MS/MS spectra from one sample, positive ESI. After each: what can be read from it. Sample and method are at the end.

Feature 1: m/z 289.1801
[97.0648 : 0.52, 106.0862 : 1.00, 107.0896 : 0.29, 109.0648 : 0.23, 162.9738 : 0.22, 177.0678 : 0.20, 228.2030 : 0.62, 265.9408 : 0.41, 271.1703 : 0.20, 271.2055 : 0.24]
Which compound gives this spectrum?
Ion formula probably C18H25O3+. A better scan would help confirm this. tR 2411 s.

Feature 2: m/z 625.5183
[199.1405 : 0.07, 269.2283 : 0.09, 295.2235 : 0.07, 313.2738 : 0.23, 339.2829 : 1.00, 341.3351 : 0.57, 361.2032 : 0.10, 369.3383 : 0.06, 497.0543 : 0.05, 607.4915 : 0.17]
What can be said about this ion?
Composition C41H69O4+; not identified further. A better scan would help confirm this. Much of the strong signal is not assigned to this ion. tR 2592 s.

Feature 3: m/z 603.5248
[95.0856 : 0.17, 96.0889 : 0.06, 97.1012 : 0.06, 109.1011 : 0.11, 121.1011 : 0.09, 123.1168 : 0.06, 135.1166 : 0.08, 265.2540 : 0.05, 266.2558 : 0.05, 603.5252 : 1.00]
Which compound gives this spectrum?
Ion formula probably C39H69O4+. tR 2477 s.

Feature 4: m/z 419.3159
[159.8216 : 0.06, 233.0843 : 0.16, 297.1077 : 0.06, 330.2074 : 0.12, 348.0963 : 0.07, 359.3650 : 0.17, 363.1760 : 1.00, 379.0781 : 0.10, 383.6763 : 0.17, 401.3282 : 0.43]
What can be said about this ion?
Ion formula probably C26H43O4+. tR 2509 s.

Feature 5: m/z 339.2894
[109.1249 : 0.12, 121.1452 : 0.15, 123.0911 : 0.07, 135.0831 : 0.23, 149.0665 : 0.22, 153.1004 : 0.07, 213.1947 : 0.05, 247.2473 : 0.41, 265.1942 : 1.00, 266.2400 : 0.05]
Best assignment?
Composition C21H39O3+; not identified further. A better scan would help confirm this. Much of the strong signal is not assigned to this ion. tR 2625 s.

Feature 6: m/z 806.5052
[152.0066 : 0.65 C3H3N3NaO3+, 184.0730 : 0.16 C10H11NNaO+, 219.1741 : 0.54 C15H23O+, 241.1560 : 0.43 C15H22NaO+, 370.1737 : 1.00 C18H25N3NaO4+, 588.3406 : 0.35, 806.5068 : 0.84 precursor]
Which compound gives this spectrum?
[M+Na]+ of C48H69N3O6; a weak lead is CC(C)Cc1cc(Cn2c(=O)n(Cc3cc(CC(C)C)c(O)c(C(C)(C)C)c3)c(=O)n(Cc3cc(CC(C)C)c(O)c(C(C)(C)C)c3)c2=O)cc(C(C)(C)C)c1O or something close to it. Likely class: Benzene and substituted derivatives. (p = 0.50). tR 2525 s.
Possible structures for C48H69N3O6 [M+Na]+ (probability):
Irganox 3114, CC(C)(C)c1cc(Cn2c(=O)n(Cc3cc(C(C)(C)C)c(O)c(C(C)(C)C)c3)c(=O)n(Cc3cc(C(C)(C)C)c(O)c(C(C)(C)C)c3)c2=O)cc(C(C)(C)C)c1O, p=30%
CC(C)Cc1cc(Cn2c(=O)n(Cc3cc(CC(C)C)c(O)c(C(C)(C)C)c3)c(=O)n(Cc3cc(CC(C)C)c(O)c(C(C)(C)C)c3)c2=O)cc(C(C)(C)C)c1O, p=3%
none of these, p=67%

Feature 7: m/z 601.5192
[93.0700 : 0.18 C7H9+, 95.0857 : 0.67 C7H11+, 97.1014 : 0.20 C7H13+, 109.1013 : 0.46 C8H13+, 121.1012 : 0.38 C9H13+, 123.1169 : 0.25 C9H15+, 135.1169 : 0.37 C10H15+, 149.1325 : 0.19 C11H17+, 265.2528 : 0.20 C18H33O+, 601.5187 : 1.00 precursor]
Best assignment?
Ion C39H69O4+, likely [M+H-H2O]+ of C39H70O5; structure open. (p = 0.84). tR 2496 s.

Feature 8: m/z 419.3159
[98.0438 : 0.04, 117.0700 : 0.05 C9H9+, 149.0229 : 1.00 C8H5O3+, 153.0540 : 0.19 C8H9O3+, 186.8988 : 0.04, 206.8581 : 0.04, 285.0641 : 0.04, 350.3464 : 0.04, 360.8403 : 0.07]
Which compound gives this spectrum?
Ion C26H43O4+, likely [M+H]+ of C26H42O4; structure open. Likely class: Benzene and substituted derivatives. (p = 0.70). tR 2602 s.
Possible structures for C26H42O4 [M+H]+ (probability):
Diisononyl phthalate, CC(C)CCCCCCOC(=O)c1ccccc1C(=O)OCCCCCCC(C)C, p=29%
Octyl decyl phthalate, CCCCCCCCCCOC(=O)c1ccccc1C(=O)OCCCCCCCC, p=6%
1-O-dodecyl 2-O-(4-methylpentyl) benzene-1,2-dicarboxylate, CCCCCCCCCCCCOC(=O)c1ccccc1C(=O)OCCCC(C)C, p=4%
Dinonyl phthalate, CCCCCCCCCOC(=O)c1ccccc1C(=O)OCCCCCCCCC, p=4%
none of these, p=57%

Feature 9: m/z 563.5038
[95.0856 : 0.62 C7H11+, 97.1012 : 0.32 C7H13+, 109.1012 : 0.46 C8H13+, 121.1011 : 0.31 C9H13+, 123.1167 : 0.24 C9H15+, 135.1167 : 0.32 C10H15+, 238.9843 : 0.21, 264.9635 : 0.20, 282.9743 : 0.37, 563.5021 : 1.00 precursor]
What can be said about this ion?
Ion formula probably C36H67O4+. tR 2502 s.

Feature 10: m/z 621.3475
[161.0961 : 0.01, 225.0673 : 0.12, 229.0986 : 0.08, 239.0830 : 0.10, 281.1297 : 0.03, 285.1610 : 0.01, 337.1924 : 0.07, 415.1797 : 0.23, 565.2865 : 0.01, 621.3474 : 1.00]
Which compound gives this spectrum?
Tentative formulas, best first: C34H55O6P2+ (score 0.47, explains 91%). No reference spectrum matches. tR 2391 s.

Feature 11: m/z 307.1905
[121.0285 : 0.06 C7H5O2+, 149.0230 : 1.00 C8H5O3+, 223.9779 : 0.05, 251.0455 : 0.05, 265.9877 : 0.09]
Best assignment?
Ion C18H27O4+, likely [M+H]+ of C18H26O4; structure open. Likely class: Benzene and substituted derivatives. (p = 0.98). tR 2420 s.
Possible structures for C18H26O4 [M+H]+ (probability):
Dipentyl phthalate, CCCCCOC(=O)c1ccccc1C(=O)OCCCCC, p=28%
Decyl hydrogen phthalate, CCCCCCCCCCOC(=O)c1ccccc1C(=O)O, p=5%
Monoisodecyl phthalate, CC(C)CCCCCCCOC(=O)c1ccccc1C(=O)O, p=4%
1-O-butyl 2-O-hexyl benzene-1,2-dicarboxylate, CCCCCCOC(=O)c1ccccc1C(=O)OCCCC, p=3%
none of these, p=60%

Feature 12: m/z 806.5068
[152.0065 : 0.06 C3H3N3NaO3+, 219.1740 : 0.05 C15H23O+, 241.1559 : 0.05 C15H22NaO+, 370.1736 : 0.24 C18H25N3NaO4+, 588.3403 : 0.16, 806.5068 : 1.00 precursor]
What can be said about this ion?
[M+Na]+ of C48H69N3O6; a weak lead is CC(C)Cc1cc(Cn2c(=O)n(Cc3cc(CC(C)C)c(O)c(C(C)(C)C)c3)c(=O)n(Cc3cc(CC(C)C)c(O)c(C(C)(C)C)c3)c2=O)cc(C(C)(C)C)c1O or something close to it. (p = 0.51). tR 2445 s.
Possible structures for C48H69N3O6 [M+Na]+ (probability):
Irganox 3114, CC(C)(C)c1cc(Cn2c(=O)n(Cc3cc(C(C)(C)C)c(O)c(C(C)(C)C)c3)c(=O)n(Cc3cc(C(C)(C)C)c(O)c(C(C)(C)C)c3)c2=O)cc(C(C)(C)C)c1O, p=30%
CC(C)Cc1cc(Cn2c(=O)n(Cc3cc(CC(C)C)c(O)c(C(C)(C)C)c3)c(=O)n(Cc3cc(CC(C)C)c(O)c(C(C)(C)C)c3)c2=O)cc(C(C)(C)C)c1O, p=3%
none of these, p=67%

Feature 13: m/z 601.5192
[95.0856 : 1.00 C7H11+, 97.1012 : 0.29 C7H13+, 107.0856 : 0.22 C8H11+, 109.1012 : 0.64 C8H13+, 121.1012 : 0.44 C9H13+, 123.1168 : 0.39 C9H15+, 135.1167 : 0.36 C10H15+, 149.1324 : 0.24 C11H17+, 265.2523 : 0.23 C18H33O+, 601.5187 : 0.90 precursor]
What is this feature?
Ion C39H69O4+, likely [M+H-H2O]+ of C39H70O5; structure open. (p = 0.84). tR 2430 s.

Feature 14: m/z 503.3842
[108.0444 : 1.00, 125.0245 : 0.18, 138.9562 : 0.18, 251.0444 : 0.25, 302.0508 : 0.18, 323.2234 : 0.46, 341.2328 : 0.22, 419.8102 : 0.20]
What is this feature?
Ion formula probably C30H51N2O4+. tR 2410 s.

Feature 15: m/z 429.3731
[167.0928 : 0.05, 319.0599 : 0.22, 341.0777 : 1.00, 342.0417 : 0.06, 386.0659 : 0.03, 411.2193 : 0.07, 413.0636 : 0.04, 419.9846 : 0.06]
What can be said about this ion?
Composition C29H49O2+; not identified further. A better scan would help confirm this. Much of the strong signal is not assigned to this ion. tR 2568 s.

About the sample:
Sample origin: Homo sapiens
Instrument: LTQ Orbitrap Velos
Method: lipidomics LC-MS/MS, positive mode, C18 column, LTQ Orbitrap Velos
Extract: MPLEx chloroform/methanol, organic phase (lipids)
Time: 7 h
Strain: Calu-3
Treatment: pandemic H1N1 influenza virus (Cal04)
Material: cultured lung cells, lipid extract
Title: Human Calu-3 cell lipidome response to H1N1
Tags: omics, lipidomics, H7N9
